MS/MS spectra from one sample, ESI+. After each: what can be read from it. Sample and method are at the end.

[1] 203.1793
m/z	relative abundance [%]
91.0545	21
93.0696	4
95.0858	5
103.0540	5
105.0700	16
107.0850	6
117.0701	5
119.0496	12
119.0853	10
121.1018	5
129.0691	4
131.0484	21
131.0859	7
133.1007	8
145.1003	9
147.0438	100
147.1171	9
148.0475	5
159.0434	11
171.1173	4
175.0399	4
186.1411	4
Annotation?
Best ion formula, uncertain: C15H23+. Much of the strong signal is not assigned to this ion. Observed at 264 s.

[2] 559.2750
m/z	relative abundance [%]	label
85.0279	4	C4H5O2+
103.0391	8	C4H7O3+
127.0389	29	C6H7O3+
145.0494	20	C6H9O4+
163.0605	5	C6H11O5+
177.1275	50	C12H17O+
178.1311	5
201.1638	19	C15H21+
205.0705	4
205.1590	4	C14H21O+
217.0649	7	C16H9O+
217.1584	17	C15H21O+
235.1691	100	C15H23O2+
236.1725	18
237.1842	9	C15H25O2+
251.1475	6
253.1798	55	C15H25O3+
254.1836	10
271.0809	4	C12H15O7+
289.0901	4
312.1809	4
379.2065	5
What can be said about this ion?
Likely formula C27H42O12 ([M+H]+, ion C27H43O12+). Observed at 242 s.

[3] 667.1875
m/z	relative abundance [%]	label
85.0287	4
127.0388	7	C6H7O3+
129.0545	4
145.0495	3
147.0424	3
153.0180	32	C7H5O4+
154.0210	2
159.0289	2
171.0289	4	C7H7O5+
189.0394	2
231.0505	2
273.0755	100	C15H13O5+
274.0791	18
275.0809	2
What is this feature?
[M+H]+ of C30H34O17; probably 6''-O-Malonylnaringin, CC1OC(OC2C(Oc3cc(O)c4c(c3)OC(c3ccc(O)cc3)CC4=O)OC(COC(=O)CC(=O)O)C(O)C2O)C(O)C(O)C1O or a near isomer. Observed at 255 s.
Chance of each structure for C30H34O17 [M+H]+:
- 6''-O-Malonylnaringin, CC1OC(OC2C(Oc3cc(O)c4c(c3)OC(c3ccc(O)cc3)CC4=O)OC(COC(=O)CC(=O)O)C(O)C2O)C(O)C(O)C1O (0.72)
- not listed (0.28)

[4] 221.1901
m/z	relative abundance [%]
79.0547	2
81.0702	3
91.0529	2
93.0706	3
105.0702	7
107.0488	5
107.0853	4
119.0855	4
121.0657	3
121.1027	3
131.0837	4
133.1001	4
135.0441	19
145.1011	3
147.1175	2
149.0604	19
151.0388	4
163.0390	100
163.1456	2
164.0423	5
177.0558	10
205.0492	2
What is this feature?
Best ion formula, uncertain: C15H25O+. Much of the strong signal is not assigned to this ion. Observed at 266 s.

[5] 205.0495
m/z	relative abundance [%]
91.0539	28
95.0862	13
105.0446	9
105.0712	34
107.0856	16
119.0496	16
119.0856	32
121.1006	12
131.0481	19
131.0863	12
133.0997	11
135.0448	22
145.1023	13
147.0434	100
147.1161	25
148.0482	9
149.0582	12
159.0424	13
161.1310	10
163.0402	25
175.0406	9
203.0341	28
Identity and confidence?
Composition C11H9O4+; not identified further. Observed at 267 s.

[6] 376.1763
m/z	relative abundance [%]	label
116.0706	40	C5H10NO2+
131.0498	12	C9H7O+
132.0125	10
145.1004	17	C11H13+
159.1172	14	C12H15+
160.0433	17
161.0269	11
173.1321	19	C13H17+
178.0538	10
186.1036	9
187.1112	15	C13H15O+ (C7H11NO5 lost)
189.0543	100	C11H9O3+ (C9H17NO3 lost)
201.1280	14	C14H17O+ (C6H9NO5 lost)
201.1640	34	C15H21+ (C5H5NO6 lost)
202.1711	9
203.0692	9	C12H11O3+ (C8H15NO3 lost)
229.1216	19	C15H17O2+ (C5H9NO4 lost)
233.1349	19
243.1001	24
251.1467	23
322.1821	17
376.1762	19	C20H26NO6+ (precursor)
Annotation?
Likely formula C20H25NO6 ([M+H]+, ion C20H26NO6+). A better scan would help confirm this. Observed at 241 s.

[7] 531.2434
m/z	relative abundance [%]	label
99.0446	16	C5H7O2+
103.0385	27	C4H7O3+
109.0288	16	C6H5O2+
123.0801	33	C8H11O+
127.0386	100	C6H7O3+
137.0946	31
145.0481	80
147.0827	16
147.1160	24	C11H15+
149.0965	45	C10H13O+
161.0965	22	C11H13O+
163.0623	20
165.0903	30	C10H13O2+
167.0693	25	C9H11O3+
177.0526	23
189.0922	20
189.1270	24	C13H17O+
191.1428	17	C13H19O+
207.1376	73	C13H19O2+
209.1536	19	C13H21O2+
225.1501	64
529.2637	30
What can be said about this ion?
Best ion formula, uncertain: C25H39O12+. Observed at 232 s.
Chance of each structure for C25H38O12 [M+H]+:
- CC1=CC(=O)CC(C)(C)C1(O)C=CC(C)OC1OC(COC(=O)CC(C)(O)CC(=O)O)C(O)C(O)C1O (0.38)
- not listed (0.62)

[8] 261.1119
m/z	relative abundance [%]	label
103.0542	8	C8H7+ (C7H10O4 lost)
131.0490	99	C9H7O+ (C6H10O3 lost)
132.0523	9
133.0643	2
143.0728	2
158.0962	6
159.0441	11	C10H7O2+ (C5H10O2 lost)
161.0599	6	C10H9O2+ (C5H8O2 lost)
173.0586	2
175.0390	2
189.0546	100	C11H9O3+ (C4H8O lost)
190.0580	8
243.1019	2
What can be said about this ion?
[M+H]+ of C15H16O4; a weak lead is Isomeranzin, COc1ccc2ccc(=O)oc2c1CC(=O)C(C)C or something close to it. Observed at 243 s.
Chance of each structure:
- Meranzin, COc1ccc2ccc(=O)oc2c1CC(O)C(C)(C)O as [M+H-H2O]+ (0.13)
- Isomeranzin, COc1ccc2ccc(=O)oc2c1CC(=O)C(C)C as [M+H]+ (0.09)
- Meranzin, COc1ccc2ccc(=O)oc2c1CC1OC1(C)C as [M+H]+ (0.08)
- not listed (0.70)

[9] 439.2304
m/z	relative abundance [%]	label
105.0331	6	C7H5O+
121.0986	1
133.1005	1	C10H13+
135.1163	2	C10H15+
139.1131	2
147.1164	2	C11H15+
149.1336	1
163.1474	4	C12H19+
189.0510	1
193.0468	2	C8H10NaO4+
203.0536	2
203.1784	11	C15H23+
204.1821	2
221.1890	5	C15H25O+
222.1939	2
259.1689	2
261.1849	1	C17H25O2+ (C4H11NaO6 lost)
395.1677	4	C18H28NaO8+ (C3H8 lost)
397.1826	2	C18H30NaO8+ (C3H6 lost)
423.2451	1
437.2153	9
439.2298	100	C21H36NaO8+ (precursor)
Best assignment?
Best ion formula, uncertain: C21H36NaO8+. Observed at 264 s.

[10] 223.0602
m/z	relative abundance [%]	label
79.0547	2
91.0532	3
105.0437	3
105.0691	3
107.0485	5	C7H7O+ (C4H4O4 lost)
107.0816	2
121.0644	5	C8H9O+ (C3H2O4 lost)
135.0442	23	C8H7O2+ (C3H4O3 lost)
149.0600	19	C9H9O2+ (C2H2O3 lost)
163.0388	100	C9H7O3+ (C2H4O2 lost)
164.0429	8
177.0534	8
205.0501	3
What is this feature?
Likely formula C11H10O5 ([M+H]+, ion C11H11O5+). Observed at 267 s.
Chance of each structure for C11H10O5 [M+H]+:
- 2-(5-methoxy-3-oxo-1H-2-benzofuran-1-yl)acetic acid, COc1ccc2c(c1)C(=O)OC2CC(=O)O (0.06)
- 2-(7-hydroxy-2-oxo-3,4-dihydrochromen-4-yl)acetic acid, O=C(O)CC1CC(=O)Oc2cc(O)ccc21 (0.05)
- not listed (0.89)

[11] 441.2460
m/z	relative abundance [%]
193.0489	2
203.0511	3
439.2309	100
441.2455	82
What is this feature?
Likely formula C21H38O8 ([M+Na]+, ion C21H38NaO8+). Observed at 262 s.

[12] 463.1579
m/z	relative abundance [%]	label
119.0507	3
127.0395	7	C6H7O3+
145.0280	10	C9H5O2+
145.0988	3
147.0440	24	C9H7O2+
147.1158	3	C11H15+
148.0464	3
153.0163	7	C5H6NaO4+
177.0555	45	C10H9O3+
178.0586	8
199.1483	4	C15H19+
203.1053	4
283.0935	31	C15H16NaO4+ (C6H12O6 lost)
284.0996	7
301.1039	10	C15H18NaO5+ (C6H10O5 lost)
303.0879	21
304.0888	4
321.0933	4	C14H18NaO7+ (C7H10O3 lost)
379.1006	33	C16H20NaO9+ (C5H8O lost)
380.1017	6
445.1475	5	C21H26NaO9+ (H2O lost)
463.1587	100	C21H28NaO10+ (precursor)
Identity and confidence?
Likely formula C21H28O10 ([M+Na]+, ion C21H28NaO10+). A better scan would help confirm this. Observed at 245 s.
Chance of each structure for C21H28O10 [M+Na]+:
- COc1ccc2ccc(=O)oc2c1CC(O)C(C)(C)OC1OC(CO)C(O)C(O)C1O (0.14)
- not listed (0.86)

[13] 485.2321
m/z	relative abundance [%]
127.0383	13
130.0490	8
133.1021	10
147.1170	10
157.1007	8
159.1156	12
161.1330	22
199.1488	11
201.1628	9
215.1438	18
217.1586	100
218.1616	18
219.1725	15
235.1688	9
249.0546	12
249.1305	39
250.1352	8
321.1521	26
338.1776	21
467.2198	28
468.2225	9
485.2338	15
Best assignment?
Small ions: 157.1007 C12H13+, 147.1170 C11H15+. No formula scored well. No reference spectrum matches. Observed at 230 s.

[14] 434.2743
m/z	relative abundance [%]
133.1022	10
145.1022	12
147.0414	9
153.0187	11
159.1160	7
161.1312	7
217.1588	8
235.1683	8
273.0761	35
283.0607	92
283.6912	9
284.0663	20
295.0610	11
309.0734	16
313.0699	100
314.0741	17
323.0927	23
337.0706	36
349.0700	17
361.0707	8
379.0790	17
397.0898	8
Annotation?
No formula scored well. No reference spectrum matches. Observed at 226 s.

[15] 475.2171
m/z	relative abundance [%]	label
107.0849	6	C8H11+
109.1007	9	C8H13+
121.0643	6	C8H9O+
121.1019	9	C9H13+
127.0383	13	C6H7O3+
135.0790	6
137.0960	100	C9H13O+
147.1177	8
149.0966	33	C10H13O+
151.1114	8	C10H15O+
153.0919	6
163.1113	6	C11H15O+
167.1071	8	C10H15O2+
189.1290	8
191.1448	13
195.0304	15
207.1379	28	C13H19O2+
209.1532	24	C13H21O2+
225.1463	6
227.1675	5
235.1701	13
253.1776	11
Annotation?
Likely formula C22H34O11 ([M+H]+, ion C22H35O11+). Observed at 234 s.

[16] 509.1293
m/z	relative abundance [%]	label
109.0281	5	C6H5O2+
127.0388	12	C6H7O3+
145.0491	3
147.0438	2
203.0339	100	C11H7O4+
204.0370	14
Annotation?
[M+H]+ of C23H24O13; a weak lead is CC(O)(CC(=O)O)CC(=O)OCC1OC(Oc2c3ccoc3cc3oc(=O)ccc23)C(O)C(O)C1O or something close to it. Observed at 246 s.
Chance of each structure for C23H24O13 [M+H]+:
- CC(O)(CC(=O)O)CC(=O)OCC1OC(Oc2c3ccoc3cc3oc(=O)ccc23)C(O)C(O)C1O (0.70)
- not listed (0.30)

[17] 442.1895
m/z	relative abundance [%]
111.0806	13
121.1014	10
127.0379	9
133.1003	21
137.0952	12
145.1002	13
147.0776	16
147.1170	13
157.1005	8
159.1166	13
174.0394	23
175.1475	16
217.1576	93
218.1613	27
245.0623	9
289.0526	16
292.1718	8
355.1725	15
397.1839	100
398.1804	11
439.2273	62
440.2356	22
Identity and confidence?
Small ions: 159.1166 C12H15+, 157.1005 C12H13+, 147.1170 C11H15+, 121.1014 C9H13+, 111.0806 C7H11O+. No formula scored well. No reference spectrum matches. Observed at 254 s.

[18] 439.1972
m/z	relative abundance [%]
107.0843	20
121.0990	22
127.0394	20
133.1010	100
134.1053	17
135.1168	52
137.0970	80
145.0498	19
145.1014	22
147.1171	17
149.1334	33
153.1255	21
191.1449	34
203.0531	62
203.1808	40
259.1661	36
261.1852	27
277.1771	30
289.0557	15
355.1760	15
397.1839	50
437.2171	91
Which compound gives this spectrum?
Small ions: 147.1171 C11H15+, 145.1014 C11H13+, 145.0498 C6H9O4+, 135.1168 C10H15+, 133.1010 C10H13+, 127.0394 C6H7O3+. No formula scored well. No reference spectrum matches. Observed at 260 s.

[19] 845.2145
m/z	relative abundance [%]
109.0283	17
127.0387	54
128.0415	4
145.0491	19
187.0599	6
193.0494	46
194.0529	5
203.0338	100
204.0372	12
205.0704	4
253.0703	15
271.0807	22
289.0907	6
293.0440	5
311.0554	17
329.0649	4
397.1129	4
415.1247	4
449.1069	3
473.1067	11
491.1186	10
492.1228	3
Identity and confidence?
Small ions: 127.0387 C6H7O3+, 109.0283 C6H5O2+. No formula scored well. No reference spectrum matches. Observed at 264 s.

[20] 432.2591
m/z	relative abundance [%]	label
119.0860	10	C9H11+
131.0860	7	C10H11+
133.1001	7	C10H13+
145.0491	10	C6H9O4+
145.1009	12	C11H13+
147.0441	18	C9H7O2+
147.1157	6
153.0183	44	C7H5O4+
157.1009	21	C12H13+
159.1170	46	C12H15+
160.1203	6
161.1323	36	C12H17+
171.1167	11	C13H15+
177.1274	10	C12H17O+
189.1622	12
199.1479	32	C15H19+
205.1588	10	C14H21O+
217.1586	74	C15H21O+
218.1615	13
235.1691	29	C15H23O2+ (C6H15NO6 lost)
273.0759	100
274.0803	10
Identity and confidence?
Likely formula C21H34O8 ([M+NH4]+, ion C21H38NO8+). Observed at 241 s.

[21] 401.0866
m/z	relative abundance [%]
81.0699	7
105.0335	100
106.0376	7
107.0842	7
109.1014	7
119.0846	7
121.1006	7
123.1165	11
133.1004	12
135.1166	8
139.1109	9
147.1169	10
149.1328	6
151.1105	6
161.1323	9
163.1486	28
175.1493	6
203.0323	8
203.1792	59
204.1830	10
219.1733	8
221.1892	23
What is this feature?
Small ions: 161.1323 C12H17+, 149.1328 C11H17+, 147.1169 C11H15+, 135.1166 C10H15+, 123.1165 C9H15+, 121.1006 C9H13+, 109.1014 C8H13+, 81.0699 C6H9+. No formula scored well. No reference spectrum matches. Observed at 264 s.

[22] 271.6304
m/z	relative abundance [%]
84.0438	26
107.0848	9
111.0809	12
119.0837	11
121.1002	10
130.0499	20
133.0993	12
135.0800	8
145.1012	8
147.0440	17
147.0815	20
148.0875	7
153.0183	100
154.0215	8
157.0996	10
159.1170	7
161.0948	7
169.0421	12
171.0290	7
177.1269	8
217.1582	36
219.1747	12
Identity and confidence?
No formula scored well. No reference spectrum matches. Observed at 227 s.

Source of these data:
Source given for the study: food metagenome
Instrument: maXis
Run details: treatment: raw; extract: ethanol; material: polluted orange inner piece (proximal to pollution on outer skin); method: dilution 1x
Study: GFOP - Food - Plate16 fruit/veg
